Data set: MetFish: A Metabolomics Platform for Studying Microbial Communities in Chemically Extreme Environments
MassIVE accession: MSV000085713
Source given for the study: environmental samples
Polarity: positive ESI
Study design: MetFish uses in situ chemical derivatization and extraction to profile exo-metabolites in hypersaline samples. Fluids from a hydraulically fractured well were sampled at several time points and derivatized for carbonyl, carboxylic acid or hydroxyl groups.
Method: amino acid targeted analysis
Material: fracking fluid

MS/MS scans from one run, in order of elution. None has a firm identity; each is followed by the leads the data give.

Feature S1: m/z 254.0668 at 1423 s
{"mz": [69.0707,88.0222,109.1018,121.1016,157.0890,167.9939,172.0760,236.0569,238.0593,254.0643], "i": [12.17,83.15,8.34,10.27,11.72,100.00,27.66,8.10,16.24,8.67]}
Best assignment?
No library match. Tentative formulas, best first: C12H16NOS2+ 0.29. Low-mass fragments fit 69.0707 C5H9+.

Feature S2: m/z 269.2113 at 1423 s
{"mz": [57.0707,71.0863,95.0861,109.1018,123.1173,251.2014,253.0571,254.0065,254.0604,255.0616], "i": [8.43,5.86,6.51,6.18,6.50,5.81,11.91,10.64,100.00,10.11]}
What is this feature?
Ion formula probably C16H29O3+.

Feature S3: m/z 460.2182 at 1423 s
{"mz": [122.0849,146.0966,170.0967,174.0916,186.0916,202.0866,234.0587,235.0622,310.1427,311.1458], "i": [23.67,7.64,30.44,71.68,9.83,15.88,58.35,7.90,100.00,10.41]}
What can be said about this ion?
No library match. No confident formula. Low-mass fragments fit 146.0966 C10H12N+.

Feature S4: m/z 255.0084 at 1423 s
{"mz": [69.0706,88.0222,95.0862,109.1017,121.1016,135.1172,167.9939,168.9969,191.1797,236.0566], "i": [8.92,100.00,6.52,7.75,9.49,6.49,58.01,7.20,13.16,7.13], "ion": ["","C3H6NS+","","","","","C7H6NS2+ (loss of C3H5NS)","","",""]}
Annotation?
C10H11N2S3+; most likely C10H10N2S3 as [M+H]+. No structure assigned. Class: Benzothiazoles.
Ranked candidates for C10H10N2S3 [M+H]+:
  1,3-benzothiazol-2-yl N,N-dimethylcarbamodithioate, CN(C)C(=S)Sc1nc2ccccc2s1 (26%)
  c1ccc2sc(SC3NCCS3)nc2c1 (in silico) (3%)
  none of these (71%)

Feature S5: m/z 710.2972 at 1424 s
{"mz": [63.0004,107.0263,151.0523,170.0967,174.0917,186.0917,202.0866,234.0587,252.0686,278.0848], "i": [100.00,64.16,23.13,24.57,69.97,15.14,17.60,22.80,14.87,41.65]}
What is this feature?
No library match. No confident formula.

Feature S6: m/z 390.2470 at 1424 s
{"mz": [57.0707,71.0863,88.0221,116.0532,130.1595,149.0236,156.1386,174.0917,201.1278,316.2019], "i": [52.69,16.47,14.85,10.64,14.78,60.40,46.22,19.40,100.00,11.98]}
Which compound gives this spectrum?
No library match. No confident formula. Low-mass fragments fit 130.1595 C8H20N+, 71.0863 C5H11+, 57.0707 C4H9+.

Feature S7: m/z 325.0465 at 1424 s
{"mz": [57.0708,130.0655,158.0603,159.0642,167.9938,170.0968,171.1044,174.0918,186.0918,279.1161], "i": [4.39,48.88,100.00,7.14,10.94,5.87,6.92,6.70,4.32,5.89], "ion": ["","C9H8N+","C10H8NO+","","C7H6NS2+","","","","",""]}
Best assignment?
Ion formula probably C17H13N2OS2+.

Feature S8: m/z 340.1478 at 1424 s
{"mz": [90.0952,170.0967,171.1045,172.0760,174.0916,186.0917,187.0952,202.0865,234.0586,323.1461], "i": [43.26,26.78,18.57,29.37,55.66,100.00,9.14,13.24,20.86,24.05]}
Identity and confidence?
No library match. No confident formula.

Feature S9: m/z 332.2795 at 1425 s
{"mz": [83.0862,88.0223,95.0862,107.0860,109.1017,121.1017,135.1171,166.9861,174.0916,186.0918], "i": [16.74,14.39,35.62,19.58,21.98,20.18,62.60,100.00,24.38,21.04], "ion": ["C6H11+","","C7H11+","C8H11+","C8H13+","C9H13+","C10H15+","","",""]}
Best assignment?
Ion formula probably C18H38NO4+. Another ion of the same compound would help confirm this.

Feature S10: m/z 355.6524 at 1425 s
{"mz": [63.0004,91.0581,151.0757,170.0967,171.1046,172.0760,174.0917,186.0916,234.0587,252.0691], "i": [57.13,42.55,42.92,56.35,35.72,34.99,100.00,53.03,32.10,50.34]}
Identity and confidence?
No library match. No confident formula.

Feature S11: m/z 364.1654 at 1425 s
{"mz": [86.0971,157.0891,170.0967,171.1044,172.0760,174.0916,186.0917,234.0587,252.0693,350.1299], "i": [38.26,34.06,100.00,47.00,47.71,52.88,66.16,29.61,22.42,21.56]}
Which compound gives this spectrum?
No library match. No confident formula. Low-mass fragments fit 86.0971 C5H12N+. Often a marker: 86.0971 (leucine or isoleucine immonium); isomers are possible.

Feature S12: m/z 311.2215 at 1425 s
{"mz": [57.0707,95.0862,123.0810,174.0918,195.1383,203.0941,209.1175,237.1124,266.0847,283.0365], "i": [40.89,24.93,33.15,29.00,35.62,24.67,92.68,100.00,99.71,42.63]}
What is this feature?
Ion formula probably C18H31O4+.

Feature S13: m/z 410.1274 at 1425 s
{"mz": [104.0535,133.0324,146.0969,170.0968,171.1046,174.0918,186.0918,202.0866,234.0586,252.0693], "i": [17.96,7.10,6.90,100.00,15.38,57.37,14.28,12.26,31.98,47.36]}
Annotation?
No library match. Tentative formulas, best first: C19H24NO7S+ 0.89. The first would be C19H23NO7S as [M+H]+. Assuming C19H24NO7S+: peaks explained: 252.0693 C12H14NO3S+, 234.0586 C12H12NO2S+, 202.0866 C12H12NO2+, 186.0918 C12H12NO+, 146.0969 C10H12N+, 133.0324 C5H9O2S+, 104.0535 C4H10NS+.

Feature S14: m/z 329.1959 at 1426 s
{"mz": [57.0707,69.0707,95.0863,97.0655,98.9848,99.0447,109.1017,123.0809,123.1174,268.2640], "i": [21.14,22.71,28.52,40.62,100.00,58.59,42.99,29.37,20.67,94.29], "ion": ["C4H9+","C5H9+","C7H11+","C6H9O+","","C5H7O2+","C8H13+","C8H11O+","C9H15+",""]}
What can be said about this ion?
Ion formula probably C17H29O6+. The call may need more than this one scan.

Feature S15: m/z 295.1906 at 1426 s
{"mz": [57.0708,81.0706,95.0862,97.0655,109.1017,121.1017,123.0808,128.0533,186.0918,268.0641], "i": [63.67,97.75,52.00,55.71,75.73,49.80,100.00,96.53,57.96,55.13], "ion": ["C4H9+","C6H9+","C7H11+","C6H9O+","C8H13+","C9H13+","C8H11O+","","",""]}
Annotation?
C17H27O4+; most likely C17H26O4 as [M+H]+. No structure assigned.

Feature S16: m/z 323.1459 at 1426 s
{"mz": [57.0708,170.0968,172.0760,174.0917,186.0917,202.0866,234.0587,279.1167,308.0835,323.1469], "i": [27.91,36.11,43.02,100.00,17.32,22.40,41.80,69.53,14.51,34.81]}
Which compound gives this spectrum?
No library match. No confident formula. Low-mass fragments fit 57.0708 C4H9+.

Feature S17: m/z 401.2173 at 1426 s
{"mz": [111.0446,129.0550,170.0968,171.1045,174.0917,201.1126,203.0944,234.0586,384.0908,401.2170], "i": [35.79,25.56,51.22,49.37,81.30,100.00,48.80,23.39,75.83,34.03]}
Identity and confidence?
Ion formula probably C20H33O8+. Some main peaks are unassigned, so the spectrum may be mixed.

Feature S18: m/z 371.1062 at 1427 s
{"mz": [92.1109,120.0448,157.0889,170.0967,171.1045,172.0760,174.0916,186.0917,202.0867,234.0587], "i": [26.42,28.37,22.23,84.23,43.95,48.85,100.00,57.08,21.08,38.33], "ion": ["","C7H6NO+","C11H11N+•","","","C11H10NO+","","C12H12NO+","C12H12NO2+","C12H12NO2S+"]}
Which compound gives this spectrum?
Ion formula probably C19H19N2O4S+.

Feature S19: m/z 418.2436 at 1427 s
{"mz": [111.0446,171.1025,174.0917,175.0952,201.1125,253.0726,273.1701,298.9214,401.2177,402.2213], "i": [12.54,11.63,35.38,22.09,80.66,14.54,10.71,33.42,100.00,14.48], "ion": ["C6H7O2+","","","","C10H17O4+","","C14H25O5+","","C20H33O8+ (loss of NH3)",""]}
Annotation?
Ion formula probably C20H36NO8+.

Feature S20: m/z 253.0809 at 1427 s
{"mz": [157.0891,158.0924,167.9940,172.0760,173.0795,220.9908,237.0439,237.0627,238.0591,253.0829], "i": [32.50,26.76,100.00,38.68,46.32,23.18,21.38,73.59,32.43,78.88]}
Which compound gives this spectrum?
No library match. No confident formula.

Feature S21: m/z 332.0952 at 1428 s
{"mz": [95.0862,107.0860,109.1017,121.1017,135.1171,153.1276,166.9861,170.0967,174.0917,191.1797], "i": [48.12,26.10,38.18,27.93,100.00,26.34,89.36,36.89,42.04,27.29], "ion": ["C7H11+","C8H11+","C8H13+","C9H13+","","","","","",""]}
Which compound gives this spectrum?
Composition C17H18NO4S+; not identified further. Another ion of the same compound would help confirm this.

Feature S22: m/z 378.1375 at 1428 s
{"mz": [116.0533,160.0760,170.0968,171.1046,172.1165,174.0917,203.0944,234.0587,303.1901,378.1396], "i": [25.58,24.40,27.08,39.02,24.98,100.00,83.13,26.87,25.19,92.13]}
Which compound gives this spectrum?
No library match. Tentative formulas, best first: C19H24NO5S+ 0.80. The first would be C19H23NO5S as [M+H]+. Assuming C19H24NO5S+: fragment formulas: 234.0587 C12H12NO2S+, 172.1165 C9H18NS+, 160.0760 C10H10NO+, 116.0533 C5H10NS+.

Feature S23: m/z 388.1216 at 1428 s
{"mz": [99.0446,160.0760,170.0967,171.1045,174.0917,175.0159,186.0918,203.0944,331.1308,370.1116], "i": [23.63,24.62,28.34,41.82,100.00,23.62,25.42,74.95,23.63,54.25], "ion": ["C5H7O2+","C10H10NO+","","","","","C12H12NO+","C12H13NO2+•","","C20H20NO4S+ (loss of H2O)"]}
What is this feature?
Ion formula probably C20H22NO5S+.
Ranked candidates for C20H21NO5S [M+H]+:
  COc1ccc2c(c1)c(CCC=O)cn2S(=O)(=O)c1ccc(OC)c(C)c1 (20%)
  none of these (80%)

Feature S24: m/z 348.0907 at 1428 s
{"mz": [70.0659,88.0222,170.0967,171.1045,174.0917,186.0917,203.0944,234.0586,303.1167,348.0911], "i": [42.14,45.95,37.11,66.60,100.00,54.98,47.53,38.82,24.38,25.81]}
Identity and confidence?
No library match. Tentative formulas, best first: C17H18NO5S+ 0.89. The first would be C17H17NO5S as [M+H]+. Assuming C17H18NO5S+: peaks explained: 234.0586 C12H12NO2S+, 186.0917 C12H12NO+, 88.0222 C3H6NS+, 70.0659 C4H8N+.

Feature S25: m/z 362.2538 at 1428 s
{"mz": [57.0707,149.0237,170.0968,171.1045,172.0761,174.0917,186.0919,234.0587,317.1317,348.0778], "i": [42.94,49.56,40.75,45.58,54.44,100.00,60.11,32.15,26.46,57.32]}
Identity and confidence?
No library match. No confident formula. Low-mass fragments fit 57.0707 C4H9+.

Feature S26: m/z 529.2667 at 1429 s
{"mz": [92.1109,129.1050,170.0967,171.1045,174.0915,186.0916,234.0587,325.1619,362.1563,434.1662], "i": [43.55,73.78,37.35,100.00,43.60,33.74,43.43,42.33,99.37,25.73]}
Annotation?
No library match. No confident formula.

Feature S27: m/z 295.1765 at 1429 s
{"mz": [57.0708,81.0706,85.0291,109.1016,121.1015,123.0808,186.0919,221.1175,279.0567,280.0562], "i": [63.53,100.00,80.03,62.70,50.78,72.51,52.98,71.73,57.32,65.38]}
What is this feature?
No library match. Tentative formulas, best first: C14H23N4O3+ 0.26; C13H27O7+ 0.09. Low-mass fragments fit 123.0808 C8H11O+, 121.1015 C9H13+, 85.0291 C4H5O2+, 81.0706 C6H9+, 57.0708 C4H9+.

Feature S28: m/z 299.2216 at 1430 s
{"mz": [57.0708,83.0862,88.0221,95.0862,109.1017,135.1171,172.0760,186.0917,234.9773,242.0673], "i": [41.75,40.41,48.31,52.28,60.92,69.73,100.00,45.79,89.68,39.75], "ion": ["C4H9+","C6H11+","","C7H11+","C8H13+","C10H15+","","","",""]}
Which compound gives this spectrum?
Ion formula probably C17H31O4+.

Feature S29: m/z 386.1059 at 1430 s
{"mz": [97.0654,99.0447,160.0760,170.0967,171.1045,174.0917,186.0917,203.0944,331.1311,386.1063], "i": [19.81,24.45,28.54,19.92,38.89,99.80,21.40,100.00,19.81,44.82], "ion": ["C6H9O+","C5H7O2+","C10H10NO+","","","","C12H12NO+","C12H13NO2+•","","C20H20NO5S+ (precursor)"]}
Best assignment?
C20H20NO5S+; most likely C20H19NO5S as [M+H]+. No structure assigned.

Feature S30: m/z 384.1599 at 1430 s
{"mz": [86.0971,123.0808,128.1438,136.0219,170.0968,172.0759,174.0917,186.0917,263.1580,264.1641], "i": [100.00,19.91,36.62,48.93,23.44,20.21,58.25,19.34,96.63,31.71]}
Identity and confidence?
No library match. Tentative formulas, best first: C17H26N3O5S+ 0.20. Low-mass fragments fit 128.1438 C8H18N+, 123.0808 C8H11O+, 86.0971 C5H12N+. Often a marker: 86.0971 (leucine or isoleucine immonium); isomers are possible.

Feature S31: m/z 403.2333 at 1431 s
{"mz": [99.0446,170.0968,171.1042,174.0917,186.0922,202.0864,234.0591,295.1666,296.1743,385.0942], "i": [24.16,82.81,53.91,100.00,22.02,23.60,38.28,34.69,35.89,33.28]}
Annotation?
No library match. No confident formula. Low-mass fragments fit 99.0446 C5H7O2+.

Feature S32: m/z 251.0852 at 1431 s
{"mz": [79.0550,81.0706,82.0739,84.0451,87.0196,157.0889,170.0562,172.0761,236.0616,251.0853], "i": [25.34,67.68,8.47,9.88,13.38,14.44,9.27,15.67,40.33,100.00], "ion": ["C6H7+","C6H9+","","C4H6NO+","C2H3N2O2+","C11H11N+•","","C11H10NO+ (loss of CH5NOS)","C11H12N2O2S+•","C12H15N2O2S+ (precursor)"]}
Best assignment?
Ion formula probably C12H15N2O2S+. May be an in-source fragment.

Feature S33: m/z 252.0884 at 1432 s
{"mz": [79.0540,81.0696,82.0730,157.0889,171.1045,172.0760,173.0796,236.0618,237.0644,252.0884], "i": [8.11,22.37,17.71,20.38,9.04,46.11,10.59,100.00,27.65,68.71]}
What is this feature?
C12H15N2O2S+; most likely C12H14N2O2S as [M+H]+. No structure assigned. What was isolated is the M+1 isotope of that ion.

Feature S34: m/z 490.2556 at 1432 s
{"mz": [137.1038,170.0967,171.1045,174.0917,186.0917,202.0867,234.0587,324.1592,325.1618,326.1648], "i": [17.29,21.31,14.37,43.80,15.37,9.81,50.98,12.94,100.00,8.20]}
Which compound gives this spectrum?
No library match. No confident formula.
